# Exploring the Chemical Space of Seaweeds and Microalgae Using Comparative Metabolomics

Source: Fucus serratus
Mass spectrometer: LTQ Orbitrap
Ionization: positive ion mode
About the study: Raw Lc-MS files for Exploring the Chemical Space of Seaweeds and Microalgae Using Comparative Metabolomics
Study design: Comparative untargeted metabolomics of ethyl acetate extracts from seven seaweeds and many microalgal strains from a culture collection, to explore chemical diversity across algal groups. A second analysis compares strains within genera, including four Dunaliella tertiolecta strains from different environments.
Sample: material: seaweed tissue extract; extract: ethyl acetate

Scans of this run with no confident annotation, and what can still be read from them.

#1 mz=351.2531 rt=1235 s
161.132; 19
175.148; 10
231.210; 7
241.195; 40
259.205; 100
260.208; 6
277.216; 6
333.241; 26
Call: A weak lead: MG 18:4, C21H34O4, [M+H]+. Confidence 0.67.
Annotated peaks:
- m/z 161.132 C12H17+
- m/z 175.148 C13H19+
- m/z 231.210 C17H27+
- m/z 241.195 C18H25+
- m/z 259.205 C18H27O+
- m/z 277.216 C18H29O2+
- m/z 333.241 C21H33O3+

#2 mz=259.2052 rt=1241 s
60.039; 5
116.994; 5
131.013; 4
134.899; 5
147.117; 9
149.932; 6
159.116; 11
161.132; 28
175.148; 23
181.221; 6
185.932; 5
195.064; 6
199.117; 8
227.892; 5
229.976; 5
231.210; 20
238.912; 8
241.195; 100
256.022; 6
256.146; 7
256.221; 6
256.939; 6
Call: The ion is C18H27O+. A better scan would help confirm this. Confidence 0.97.
Annotated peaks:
- m/z 147.117 C11H15+
- m/z 159.116 C12H15+
- m/z 161.132 C12H17+
- m/z 175.148 C13H19+
- m/z 241.195 C18H25+

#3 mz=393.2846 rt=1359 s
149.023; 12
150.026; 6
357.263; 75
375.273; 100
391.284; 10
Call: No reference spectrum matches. Tentative formulas, best first: C20H41O7+, score 0.98. If right, neutral C20H40O7, [M+H]+. Assuming C20H41O7+: peaks explained: 375.273 C20H39O6+, 357.263 C20H37O5+. Neutral losses: H2O to 375.273, 2 H2O to 357.263.

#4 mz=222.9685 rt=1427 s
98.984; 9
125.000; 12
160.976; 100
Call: Tentative composition C4H10Cl2O4P+. Possibly formed in the source. Confidence 0.71.

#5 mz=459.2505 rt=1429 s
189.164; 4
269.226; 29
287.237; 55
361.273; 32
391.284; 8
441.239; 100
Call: A weak lead: LPA 20:4, C23H39O7P, [M+H]+. Confidence 0.59.
Annotated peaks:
- m/z 189.164 C14H21+
- m/z 269.226 C20H29+
- m/z 287.237 C20H31O+
- m/z 361.273 C23H37O3+
- m/z 441.239 C23H38O6P+

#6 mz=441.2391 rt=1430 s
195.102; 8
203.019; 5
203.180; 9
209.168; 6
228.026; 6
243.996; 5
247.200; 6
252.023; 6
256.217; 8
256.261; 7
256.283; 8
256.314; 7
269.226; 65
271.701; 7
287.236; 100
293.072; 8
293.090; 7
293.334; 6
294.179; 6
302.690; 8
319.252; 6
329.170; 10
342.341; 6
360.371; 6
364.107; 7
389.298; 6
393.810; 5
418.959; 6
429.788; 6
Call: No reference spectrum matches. Tentative formulas, best first: C25H33N2O5+, score 0.12.

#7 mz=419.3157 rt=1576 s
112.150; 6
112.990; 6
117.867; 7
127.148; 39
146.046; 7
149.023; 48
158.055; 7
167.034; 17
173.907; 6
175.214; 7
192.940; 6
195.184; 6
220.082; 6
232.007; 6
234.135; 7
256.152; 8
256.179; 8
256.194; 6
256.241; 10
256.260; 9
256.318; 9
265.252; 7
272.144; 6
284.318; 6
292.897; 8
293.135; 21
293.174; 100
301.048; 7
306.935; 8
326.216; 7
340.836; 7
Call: Ion C26H43O4+, likely [M+H]+ of C26H42O4; structure open. Confidence 0.87.
Annotated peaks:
- m/z 127.148 C9H19+
- m/z 149.023 C8H5O3+
- m/z 167.034 C8H7O4+
- m/z 265.252 C18H33O+
- m/z 293.174 C17H25O4+

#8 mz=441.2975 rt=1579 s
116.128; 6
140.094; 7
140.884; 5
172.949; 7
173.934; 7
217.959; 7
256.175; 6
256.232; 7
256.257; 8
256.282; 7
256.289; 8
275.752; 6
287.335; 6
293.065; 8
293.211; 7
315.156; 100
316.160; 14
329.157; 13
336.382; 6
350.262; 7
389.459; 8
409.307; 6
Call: Ion C26H42NaO4+, likely [M+Na]+ of C26H42O4; structure open. This ion alone may not settle the call. Confidence 0.81.
Annotated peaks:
- m/z 293.211 C18H29O3+
- m/z 315.156 C17H24NaO4+

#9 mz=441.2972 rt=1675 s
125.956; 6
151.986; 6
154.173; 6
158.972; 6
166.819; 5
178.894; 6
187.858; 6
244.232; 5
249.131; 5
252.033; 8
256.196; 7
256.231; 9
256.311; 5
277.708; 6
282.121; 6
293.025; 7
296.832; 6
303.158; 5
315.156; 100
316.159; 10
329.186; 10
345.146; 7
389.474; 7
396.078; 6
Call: Tentatively Diisononyl phthalate, CC(C)CCCCCCOC(=O)c1ccccc1C(=O)OCCCCCCC(C)C or a related isomer (C26H42O4, [M+Na]+). A better scan would help confirm this. Confidence 0.69.
Annotated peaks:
- m/z 315.156 C17H24NaO4+
Chance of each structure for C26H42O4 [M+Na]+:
- Diisononyl phthalate, CC(C)CCCCCCOC(=O)c1ccccc1C(=O)OCCCCCCC(C)C (69%)
- none of these (31%)

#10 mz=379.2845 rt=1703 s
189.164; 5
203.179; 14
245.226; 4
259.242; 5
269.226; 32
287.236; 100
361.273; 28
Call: Ion C23H39O4+, likely [M+H]+ of C23H38O4; structure open. Confidence 0.94.
Annotated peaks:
- m/z 189.164 C14H21+
- m/z 203.179 C15H23+
- m/z 245.226 C18H29+
- m/z 259.242 C19H31+
- m/z 269.226 C20H29+
- m/z 287.236 C20H31O+
- m/z 361.273 C23H37O3+

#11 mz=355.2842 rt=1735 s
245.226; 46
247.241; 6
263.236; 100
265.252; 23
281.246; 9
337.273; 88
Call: Ion C21H39O4+, likely [M+H]+ of C21H38O4; structure open. Likely class: Glycerolipids. Confidence 0.91.
Annotated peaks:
- m/z 245.226 C18H29+
- m/z 247.241 C18H31+
- m/z 263.236 C18H31O+
- m/z 265.252 C18H33O+
- m/z 337.273 C21H37O3+

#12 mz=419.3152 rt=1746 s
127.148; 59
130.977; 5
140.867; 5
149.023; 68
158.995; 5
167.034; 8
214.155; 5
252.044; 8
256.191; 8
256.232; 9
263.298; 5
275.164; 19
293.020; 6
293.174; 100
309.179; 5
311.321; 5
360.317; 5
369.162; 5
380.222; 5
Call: Ion C26H43O4+, likely [M+H]+ of C26H42O4; structure open. A better scan would help confirm this. Confidence 0.74.
Annotated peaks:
- m/z 127.148 C9H19+
- m/z 149.023 C8H5O3+
- m/z 167.034 C8H7O4+
- m/z 275.164 C17H23O3+
- m/z 293.174 C17H25O4+

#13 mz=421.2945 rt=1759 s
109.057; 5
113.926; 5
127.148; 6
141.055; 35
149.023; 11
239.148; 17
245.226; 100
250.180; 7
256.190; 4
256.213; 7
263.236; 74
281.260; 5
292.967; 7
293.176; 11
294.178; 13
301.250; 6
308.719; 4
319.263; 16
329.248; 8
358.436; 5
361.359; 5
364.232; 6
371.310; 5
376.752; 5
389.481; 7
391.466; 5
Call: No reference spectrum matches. Tentative formulas, best first: C25H41O5+, score 0.66. If right, neutral C25H40O5, [M+H]+. Assuming C25H41O5+: main product ions: 329.248 C22H33O2+, 319.263 C21H35O2+, 263.236 C18H31O+, 245.226 C18H29+, 149.023 C8H5O3+, 141.055 C7H9O3+, 127.148 C9H19+.

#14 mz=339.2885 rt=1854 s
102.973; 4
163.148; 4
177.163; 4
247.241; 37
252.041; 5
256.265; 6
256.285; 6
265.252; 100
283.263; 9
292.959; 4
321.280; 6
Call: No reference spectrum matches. Tentative formulas, best first: C21H39O3+, score 0.73. Assuming C21H39O3+: peaks explained: 283.263 C18H35O2+, 265.252 C18H33O+, 247.241 C18H31+, 177.163 C13H21+, 163.148 C12H19+.

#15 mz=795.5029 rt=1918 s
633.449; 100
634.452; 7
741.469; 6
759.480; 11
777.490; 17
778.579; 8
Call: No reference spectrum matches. Formula: undetermined. Neutral losses: 2 H2O to 759.480, C6H10O5 to 633.449.

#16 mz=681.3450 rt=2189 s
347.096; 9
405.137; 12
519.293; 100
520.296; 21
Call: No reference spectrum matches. Tentative formulas, best first: C38H48F3N4O2S+, score 0.08. Neutral losses: C6H10O5 to 519.293.

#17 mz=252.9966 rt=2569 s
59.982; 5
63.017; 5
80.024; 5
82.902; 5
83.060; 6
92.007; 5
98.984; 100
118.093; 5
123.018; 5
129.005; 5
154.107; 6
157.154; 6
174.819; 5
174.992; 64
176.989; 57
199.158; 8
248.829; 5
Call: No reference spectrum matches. Formula: undetermined.
